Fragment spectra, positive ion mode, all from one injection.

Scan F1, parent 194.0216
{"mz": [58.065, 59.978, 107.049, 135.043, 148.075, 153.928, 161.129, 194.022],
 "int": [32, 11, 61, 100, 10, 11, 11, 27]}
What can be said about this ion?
Not annotated. The spectrum may be mixed. RT = 8.8 min CE 35.

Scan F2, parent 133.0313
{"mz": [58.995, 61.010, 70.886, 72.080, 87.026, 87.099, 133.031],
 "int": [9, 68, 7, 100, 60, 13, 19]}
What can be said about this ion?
Ion formula C5H9O2S+; adduct and structure open. Another ion of the same compound would help confirm this. Confidence 0.97. RT = 8.8 min CE 35.
Peak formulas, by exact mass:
  58.995 = C2H3S+
  61.010 = C2H5S+
  87.026 = C4H7S+
  133.031 = C5H9O2S+ precursor

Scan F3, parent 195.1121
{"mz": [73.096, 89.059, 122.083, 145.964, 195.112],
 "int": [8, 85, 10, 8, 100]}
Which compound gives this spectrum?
Likely formula C10H14N2O2 ([M+H]+, ion C10H15N2O2+). Confidence 0.71. The spectrum may be mixed. RT = 8.9 min CE 35.
Peak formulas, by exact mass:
  122.083 = C7H10N2+•
  195.112 = C10H15N2O2+ precursor

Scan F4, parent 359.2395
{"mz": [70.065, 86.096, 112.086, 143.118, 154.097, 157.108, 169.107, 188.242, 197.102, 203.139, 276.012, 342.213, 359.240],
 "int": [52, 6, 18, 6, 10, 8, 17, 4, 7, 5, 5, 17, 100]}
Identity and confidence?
Losses from the precursor: NH3 to 342.213. RT = 9.0 min CE 35.

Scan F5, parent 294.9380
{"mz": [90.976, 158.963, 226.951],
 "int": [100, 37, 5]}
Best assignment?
Reads as inorganic or metal-containing ion. Confidence 0.80. RT = 9.0 min CE 35.

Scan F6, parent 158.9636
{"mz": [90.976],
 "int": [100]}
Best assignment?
Reads as inorganic or metal-containing ion. Confidence 0.65. RT = 9.0 min CE 35.

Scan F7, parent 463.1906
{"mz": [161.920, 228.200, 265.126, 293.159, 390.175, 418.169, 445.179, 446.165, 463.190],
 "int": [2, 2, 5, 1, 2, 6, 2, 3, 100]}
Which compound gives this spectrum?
Losses from the precursor: H2O to 445.179, CH3NO to 418.169. RT = 9.1 min CE 35.

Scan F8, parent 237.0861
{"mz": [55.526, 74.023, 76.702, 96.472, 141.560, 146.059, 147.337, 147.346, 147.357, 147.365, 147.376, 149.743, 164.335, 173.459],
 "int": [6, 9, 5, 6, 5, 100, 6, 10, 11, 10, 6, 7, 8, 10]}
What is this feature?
Ion formula C11H13N2O4+; adduct and structure open. Confidence 0.99. RT = 9.3 min CE 35.
Possible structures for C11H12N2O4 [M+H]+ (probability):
  3-(3-hydroxy-2-oxo-2,3-dihydro-1H-indol-3-yl)-alanine, NC(CC1(O)C(=O)Nc2ccccc21)C(=O)O: 34%
  O=C(O)C(Cc1c[nH]c2ccc(O)cc12)NO: 6%
  Formylkynurenine, NC(CC(=O)c1ccccc1NC=O)C(=O)O: 4%
  none of these: 56%
Peak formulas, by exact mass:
  74.023 = C2H4NO2+
  146.059 = C9H8NO+

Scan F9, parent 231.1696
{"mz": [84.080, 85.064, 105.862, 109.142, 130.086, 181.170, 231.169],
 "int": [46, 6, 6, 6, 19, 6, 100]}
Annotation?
[M+H]+ of C11H22N2O3; a weak lead is Lys-C5:0, CCCCC(=O)NC(CCCCN)C(=O)O or something close to it. The candidate was generated in silico. Class: Carboxylic acids and derivatives. Confidence 0.57. RT = 9.3 min CE 35.
Possible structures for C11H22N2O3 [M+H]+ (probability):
  Lys-C5:0, CCCCC(=O)NC(CCCCN)C(=O)O (in silico): 57%
  6-amino-2-(3-methylbutanoylamino)hexanoic acid, CC(C)CC(=O)NC(CCCCN)C(=O)O: 5%
  6-amino-2-(2-methylbutanoylamino)hexanoic acid, CCC(C)C(=O)NC(CCCCN)C(=O)O: 3%
  none of these: 35%
Peak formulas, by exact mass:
  84.080 = C5H10N+
  85.064 = C5H9O+
  130.086 = C6H12NO2+
  231.169 = C11H23N2O3+ precursor

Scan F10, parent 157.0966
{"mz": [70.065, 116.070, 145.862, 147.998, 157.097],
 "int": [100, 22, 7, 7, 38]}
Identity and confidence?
Likely formula C7H12N2O2 ([M+H]+, ion C7H13N2O2+). Class: Carboxylic acids and derivatives. Confidence 0.79. RT = 9.4 min CE 35.
Peak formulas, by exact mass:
  70.065 = C4H8N+
  116.070 = C5H10NO2+
  157.097 = C7H13N2O2+ precursor

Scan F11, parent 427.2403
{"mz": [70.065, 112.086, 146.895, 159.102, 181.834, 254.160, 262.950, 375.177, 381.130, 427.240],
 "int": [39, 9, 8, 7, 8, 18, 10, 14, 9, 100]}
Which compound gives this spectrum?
Unassigned. RT = 9.5 min CE 35.

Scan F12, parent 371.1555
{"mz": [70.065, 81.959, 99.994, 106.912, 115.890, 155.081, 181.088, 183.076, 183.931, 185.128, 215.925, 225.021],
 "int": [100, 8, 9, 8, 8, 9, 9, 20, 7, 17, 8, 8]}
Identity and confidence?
Not annotated. RT = 9.6 min CE 35.

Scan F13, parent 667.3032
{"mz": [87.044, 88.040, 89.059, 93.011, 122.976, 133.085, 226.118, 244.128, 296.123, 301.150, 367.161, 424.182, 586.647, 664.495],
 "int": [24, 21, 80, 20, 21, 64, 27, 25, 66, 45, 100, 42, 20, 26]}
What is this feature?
Unassigned. The spectrum may be mixed. RT = 9.6 min CE 35.

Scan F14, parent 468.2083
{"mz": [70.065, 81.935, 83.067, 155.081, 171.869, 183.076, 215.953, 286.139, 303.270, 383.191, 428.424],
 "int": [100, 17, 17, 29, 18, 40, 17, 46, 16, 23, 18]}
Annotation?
Formula candidates: C19H39N3O4PS2+ (score 0.26, explains 71%). RT = 9.6 min CE 35.

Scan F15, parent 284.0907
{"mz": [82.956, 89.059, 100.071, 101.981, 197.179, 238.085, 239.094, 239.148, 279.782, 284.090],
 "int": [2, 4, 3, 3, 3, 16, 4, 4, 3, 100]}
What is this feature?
Tentative composition C16H14NO4+. RT = 9.6 min CE 35.

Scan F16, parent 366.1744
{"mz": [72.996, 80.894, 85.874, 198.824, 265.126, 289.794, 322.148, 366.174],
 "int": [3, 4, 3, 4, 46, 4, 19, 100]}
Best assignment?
Formula candidates: C15H28NO9+ (score 0.61, explains 53%). Under C15H28NO9+: assigned ions: 322.148 C13H24NO8+, 265.126 C11H21O7+. RT = 9.7 min CE 35.

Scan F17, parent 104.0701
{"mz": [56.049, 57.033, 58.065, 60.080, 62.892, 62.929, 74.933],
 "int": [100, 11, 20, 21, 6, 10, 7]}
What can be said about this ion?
Likely formula C4H9NO2 ([M+H]+, ion C4H10NO2+). Confidence 0.87. RT = 9.8 min CE 35.
Peak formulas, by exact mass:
  56.049 = C3H6N+
  57.033 = C3H5O+
  58.065 = C3H8N+
  60.080 = C3H10N+

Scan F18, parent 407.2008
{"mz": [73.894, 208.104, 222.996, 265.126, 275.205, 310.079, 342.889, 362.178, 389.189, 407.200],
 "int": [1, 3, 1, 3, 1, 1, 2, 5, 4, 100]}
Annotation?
Losses from the precursor: H2O to 389.189, CH3NO to 362.178. RT = 9.8 min CE 35.

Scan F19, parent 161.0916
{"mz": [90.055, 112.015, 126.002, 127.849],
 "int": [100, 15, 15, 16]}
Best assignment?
Likely formula C6H12N2O3 ([M+H]+, ion C6H13N2O3+). Class: Carboxylic acids and derivatives. Confidence 0.84. RT = 9.8 min CE 35.
Possible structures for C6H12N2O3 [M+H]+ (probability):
  alanyl-L-alanine, CC(N)C(=O)NC(C)C(=O)O: 36%
  none of these: 64%
Peak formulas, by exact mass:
  90.055 = C3H8NO2+

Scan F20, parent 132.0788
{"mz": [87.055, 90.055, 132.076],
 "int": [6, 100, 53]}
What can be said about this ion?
Not annotated. RT = 9.8 min CE 35.

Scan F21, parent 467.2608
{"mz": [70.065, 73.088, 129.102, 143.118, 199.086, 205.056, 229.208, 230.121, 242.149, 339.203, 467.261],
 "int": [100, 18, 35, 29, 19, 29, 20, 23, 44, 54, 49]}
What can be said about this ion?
Unassigned. RT = 9.9 min CE 35.

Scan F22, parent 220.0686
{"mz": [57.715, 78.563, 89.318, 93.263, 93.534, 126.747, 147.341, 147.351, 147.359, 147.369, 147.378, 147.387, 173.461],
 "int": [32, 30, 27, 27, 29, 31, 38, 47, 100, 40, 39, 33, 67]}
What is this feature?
Ion formula C8H11N3NaO3+; adduct and structure open. Another ion of the same compound would help confirm this. Some main peaks are unassigned, so the spectrum may be mixed. RT = 9.9 min CE 35.

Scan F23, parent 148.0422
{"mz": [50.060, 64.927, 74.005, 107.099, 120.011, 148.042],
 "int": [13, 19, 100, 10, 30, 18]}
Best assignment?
Likely formula C5H9NO2S ([M+H]+, ion C5H10NO2S+). Class: Carboxylic acids and derivatives. Confidence 0.84. RT = 10.1 min CE 35.
Possible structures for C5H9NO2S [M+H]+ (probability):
  thiomorpholine-3-carboxylic acid, O=C(O)C1CSCCN1: 28%
  ethyl 2-(methylamino)-2-sulfanylideneacetate, CCOC(=O)C(=S)NC: 5%
  C=S=C(N)C(=O)OCC: 3%
  none of these: 64%
Peak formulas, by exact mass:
  74.005 = C2H4NS+
  120.011 = C3H6NO2S+
  148.042 = C5H10NO2S+ precursor

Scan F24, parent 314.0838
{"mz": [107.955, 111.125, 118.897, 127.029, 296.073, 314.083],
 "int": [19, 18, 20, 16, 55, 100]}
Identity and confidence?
Tentative composition C11H17NNaO8+. RT = 10.1 min CE 35.

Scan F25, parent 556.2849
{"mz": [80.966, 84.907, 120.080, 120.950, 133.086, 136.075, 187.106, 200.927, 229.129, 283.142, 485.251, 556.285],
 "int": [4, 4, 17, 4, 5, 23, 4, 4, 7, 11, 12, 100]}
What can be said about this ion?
Likely formula C27H37N7O6 ([M+H]+, ion C27H38N7O6+). Class: Polypeptides. A better scan would help confirm this. Confidence 0.93. RT = 10.2 min CE 35.
Possible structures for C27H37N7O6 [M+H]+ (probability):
  CC(NC(=O)C(CCCNC(=N)N)NC(=O)C(Cc1ccc(O)cc1)NC(=O)C(N)Cc1ccccc1)C(=O)O (in silico): 16%
  none of these: 84%
Peak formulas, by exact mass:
  120.080 = C8H10N+
  136.075 = C8H10NO+
  229.129 = C9H17N4O3+
  283.142 = C17H19N2O2+
  556.285 = C27H38N7O6+ precursor

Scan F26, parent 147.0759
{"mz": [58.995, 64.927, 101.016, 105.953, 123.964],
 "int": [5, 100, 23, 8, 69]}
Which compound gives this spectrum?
Tentative composition C5H11N2O3+. This spectrum alone may not be enough to confirm it. Some main peaks are unassigned, so the spectrum may be mixed. The spectrum may be mixed. RT = 10.3 min CE 35.

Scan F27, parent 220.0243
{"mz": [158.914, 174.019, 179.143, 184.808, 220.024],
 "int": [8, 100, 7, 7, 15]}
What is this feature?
[M+Na]+ of C5H11NO5S; best candidate, uncertain: Tauropine, CC(NCCS(=O)(=O)O)C(=O)O. Class: Carboxylic acids and derivatives. Confidence 0.65. RT = 10.5 min CE 35.
Possible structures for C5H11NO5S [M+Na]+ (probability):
  Tauropine, CC(NCCS(=O)(=O)O)C(=O)O: 65%
  none of these: 35%
Peak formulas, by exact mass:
  174.019 = C4H9NNaO3S+
  220.024 = C5H11NNaO5S+ precursor

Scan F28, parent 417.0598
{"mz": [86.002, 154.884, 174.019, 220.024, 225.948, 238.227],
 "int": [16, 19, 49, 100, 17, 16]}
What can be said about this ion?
[2M+Na]+ of C5H11NO5S; best candidate, uncertain: Tauropine, CC(NCCS(=O)(=O)O)C(=O)O. Another ion of the same compound would help confirm this. Confidence 0.60. RT = 10.5 min CE 35.
Peak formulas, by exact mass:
  220.024 = C5H11NNaO5S+

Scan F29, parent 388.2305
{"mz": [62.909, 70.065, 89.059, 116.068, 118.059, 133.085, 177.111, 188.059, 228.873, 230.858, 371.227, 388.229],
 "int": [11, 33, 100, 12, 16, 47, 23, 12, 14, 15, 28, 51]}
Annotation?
Not annotated. The spectrum may be mixed. RT = 10.6 min CE 35.

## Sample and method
Sample origin: Homo sapiens
MS platform: Obitrap ID-X Tribrid
Decomposition stage: Fresh
Clinical group: deceased body donor
Method: HILIC, positive ESI, metabolomics
Material: tibial bone
Time: 2-10 days (fresh, pre-placement)
Study: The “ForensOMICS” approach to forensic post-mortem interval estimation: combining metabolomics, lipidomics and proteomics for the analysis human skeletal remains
